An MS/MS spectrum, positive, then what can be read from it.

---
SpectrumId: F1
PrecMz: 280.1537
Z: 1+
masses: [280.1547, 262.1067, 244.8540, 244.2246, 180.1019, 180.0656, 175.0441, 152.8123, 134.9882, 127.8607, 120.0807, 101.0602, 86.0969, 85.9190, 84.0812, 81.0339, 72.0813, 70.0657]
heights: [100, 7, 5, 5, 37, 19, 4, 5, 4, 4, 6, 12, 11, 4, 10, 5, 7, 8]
ann: ["C15H22NO4+ precursor", null, null, null, "C10H14NO2+", "C9H10NO3+", null, null, null, null, "C8H10N+", "C5H9O2+", "C5H12N+", null, "C5H10N+", "C5H5O+", "C4H10N+", "C4H8N+"]
ID: Ion formula probably C15H22NO4+. RT = 0.8 min

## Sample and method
Sample origin: Homo sapiens
Acquired on: Q Exactive
This injection: method: C18 reverse phase, ESI positive, Q Exactive; treatment: anti-inflammatory diet; extract: methanol-water (1:1); material: feces; clinical group: rheumatoid arthritis; time: visit T2
Data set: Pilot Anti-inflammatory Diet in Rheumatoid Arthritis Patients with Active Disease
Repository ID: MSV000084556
